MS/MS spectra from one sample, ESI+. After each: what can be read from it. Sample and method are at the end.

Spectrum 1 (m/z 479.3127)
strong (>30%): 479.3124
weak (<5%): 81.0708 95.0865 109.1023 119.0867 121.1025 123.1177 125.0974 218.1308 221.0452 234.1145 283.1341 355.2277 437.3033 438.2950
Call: Neutral losses: C2H2O to 437.3033. Fragments with one fitting formula: 123.1177 C9H15+, 109.1023 C8H13+, 95.0865 C7H11+, 81.0708 C6H9+. Formula: undetermined. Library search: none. RT = 339 s

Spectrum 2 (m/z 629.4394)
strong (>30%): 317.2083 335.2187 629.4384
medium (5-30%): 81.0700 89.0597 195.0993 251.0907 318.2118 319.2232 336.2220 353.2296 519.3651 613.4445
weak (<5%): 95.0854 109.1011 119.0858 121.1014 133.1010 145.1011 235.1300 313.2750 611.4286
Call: C36H62NaO7+; most likely C36H62O7 as [M+Na]+. No structure assigned. RT = 341 s

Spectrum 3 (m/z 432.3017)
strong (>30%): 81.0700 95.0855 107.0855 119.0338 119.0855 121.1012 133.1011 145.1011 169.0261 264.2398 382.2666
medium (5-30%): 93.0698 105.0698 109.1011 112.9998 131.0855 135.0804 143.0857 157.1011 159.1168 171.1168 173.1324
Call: Fragments with one fitting formula: 145.1011 C11H13+, 119.0855 C9H11+, 107.0855 C8H11+, 95.0855 C7H11+, 81.0700 C6H9+. Formula: undetermined. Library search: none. RT = 341 s

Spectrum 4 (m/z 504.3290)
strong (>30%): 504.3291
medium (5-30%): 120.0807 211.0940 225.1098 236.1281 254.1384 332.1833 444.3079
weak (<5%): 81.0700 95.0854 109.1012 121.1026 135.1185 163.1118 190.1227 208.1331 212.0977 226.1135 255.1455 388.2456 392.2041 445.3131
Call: Neutral losses: C2H4O2 to 444.3079. Tentative composition C24H51KNO7+. This ion alone may not settle the call. RT = 341 s

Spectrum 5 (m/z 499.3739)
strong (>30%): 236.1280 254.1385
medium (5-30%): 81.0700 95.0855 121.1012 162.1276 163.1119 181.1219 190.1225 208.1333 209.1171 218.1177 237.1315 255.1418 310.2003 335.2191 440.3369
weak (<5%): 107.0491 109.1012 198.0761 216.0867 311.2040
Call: Tentative composition C27H51N2O6+. RT = 341 s

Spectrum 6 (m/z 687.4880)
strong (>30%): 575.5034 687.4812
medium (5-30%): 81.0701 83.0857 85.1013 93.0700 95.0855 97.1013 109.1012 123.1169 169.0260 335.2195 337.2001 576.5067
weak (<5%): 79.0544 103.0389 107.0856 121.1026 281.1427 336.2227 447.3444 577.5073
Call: Fragments with one fitting formula: 123.1169 C9H15+, 109.1012 C8H13+, 95.0855 C7H11+, 83.0857 C6H11+, 81.0701 C6H9+. Tentative formulas, best first: C38H73O6P2+, score 0.28. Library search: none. RT = 342 s

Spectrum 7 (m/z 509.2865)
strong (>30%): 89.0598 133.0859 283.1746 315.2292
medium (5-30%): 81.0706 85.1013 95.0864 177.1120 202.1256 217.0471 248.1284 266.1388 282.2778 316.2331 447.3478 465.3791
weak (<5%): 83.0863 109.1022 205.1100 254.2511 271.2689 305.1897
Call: C29H42NaO6+; most likely C29H42O6 as [M+Na]+. No structure assigned. RT = 343 s

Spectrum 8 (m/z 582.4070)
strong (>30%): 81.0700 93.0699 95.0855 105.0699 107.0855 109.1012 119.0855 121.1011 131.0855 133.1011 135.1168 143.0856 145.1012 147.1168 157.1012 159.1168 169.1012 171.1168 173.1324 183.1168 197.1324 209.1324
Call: Fragments with one fitting formula: 157.1012 C12H13+, 145.1012 C11H13+, 133.1011 C10H13+, 119.0855 C9H11+, 107.0855 C8H11+. Formula: undetermined. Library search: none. RT = 343 s

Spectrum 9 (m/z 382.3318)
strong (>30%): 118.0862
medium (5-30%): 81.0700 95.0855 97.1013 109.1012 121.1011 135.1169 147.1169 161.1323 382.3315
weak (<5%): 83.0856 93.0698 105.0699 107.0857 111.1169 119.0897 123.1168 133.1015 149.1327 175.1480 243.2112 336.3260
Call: A weak lead: FA 18:1 amide of norvaline, C23H43NO3, [M+H]+. RT = 343 s

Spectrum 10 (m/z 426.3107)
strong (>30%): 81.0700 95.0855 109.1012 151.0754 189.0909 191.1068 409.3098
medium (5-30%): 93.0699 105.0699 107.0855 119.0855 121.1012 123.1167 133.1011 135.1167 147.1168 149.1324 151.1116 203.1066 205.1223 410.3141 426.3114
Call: Fragments with one fitting formula: 121.1012 C9H13+, 109.1012 C8H13+, 107.0855 C8H11+, 95.0855 C7H11+, 81.0700 C6H9+. Tentative formulas, best first: C26H40N3O2+, score 0.25. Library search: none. RT = 343 s

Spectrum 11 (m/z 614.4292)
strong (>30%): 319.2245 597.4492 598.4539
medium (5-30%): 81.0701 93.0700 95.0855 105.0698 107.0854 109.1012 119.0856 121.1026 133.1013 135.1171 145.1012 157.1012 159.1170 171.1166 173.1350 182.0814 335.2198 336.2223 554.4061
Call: Neutral losses: C2H4O2 to 554.4061. Fragments with one fitting formula: 157.1012 C12H13+, 145.1012 C11H13+, 133.1013 C10H13+, 119.0856 C9H11+, 107.0854 C8H11+. Formula: undetermined. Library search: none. RT = 344 s

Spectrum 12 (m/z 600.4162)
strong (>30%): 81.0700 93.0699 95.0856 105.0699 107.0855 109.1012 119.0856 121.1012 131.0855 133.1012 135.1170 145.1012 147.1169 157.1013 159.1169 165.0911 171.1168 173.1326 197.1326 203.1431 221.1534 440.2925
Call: Tentative composition C40H55O4+. What was isolated is the M+1 isotope of that ion. RT = 346 s

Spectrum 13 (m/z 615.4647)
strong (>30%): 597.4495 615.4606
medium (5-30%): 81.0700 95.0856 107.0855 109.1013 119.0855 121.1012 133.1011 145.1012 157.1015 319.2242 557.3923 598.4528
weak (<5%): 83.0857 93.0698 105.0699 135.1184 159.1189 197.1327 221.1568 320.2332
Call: C36H64NaO6+; most likely C36H64O6 as [M+Na]+. No structure assigned. RT = 347 s

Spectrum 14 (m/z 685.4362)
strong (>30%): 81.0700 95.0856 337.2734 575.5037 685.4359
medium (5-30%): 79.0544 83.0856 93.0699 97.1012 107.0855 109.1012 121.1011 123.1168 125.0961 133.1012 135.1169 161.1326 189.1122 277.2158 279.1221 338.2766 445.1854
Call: The ion is C42H63NaO4P+. Class: Organic phosphoric acids and derivatives. This ion alone may not settle the call. RT = 347 s

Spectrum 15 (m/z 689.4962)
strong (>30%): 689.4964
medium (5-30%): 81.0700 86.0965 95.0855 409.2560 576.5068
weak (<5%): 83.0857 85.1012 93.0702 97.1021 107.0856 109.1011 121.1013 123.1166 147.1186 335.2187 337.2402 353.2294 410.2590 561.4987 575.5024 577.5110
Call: Fragments with one fitting formula: 109.1011 C8H13+, 95.0855 C7H11+, 86.0965 C5H12N+, 83.0857 C6H11+, 81.0700 C6H9+. Often a marker: 86.0965 (leucine or isoleucine immonium); isomers are possible. Formula: undetermined. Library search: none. RT = 348 s

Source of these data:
Organism or sample type: Zea mays with Bacillus subtilis
MS platform: Q-Exactive
Study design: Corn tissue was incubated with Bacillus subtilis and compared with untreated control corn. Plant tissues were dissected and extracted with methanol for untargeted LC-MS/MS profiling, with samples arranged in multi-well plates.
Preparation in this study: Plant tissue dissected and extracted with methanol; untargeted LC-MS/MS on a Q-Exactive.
Extract: methanol
Treatment: Bacillus subtilis inoculation
Material: corn plant tissue
Study: Corn-Bacillus Interaction V
Keywords: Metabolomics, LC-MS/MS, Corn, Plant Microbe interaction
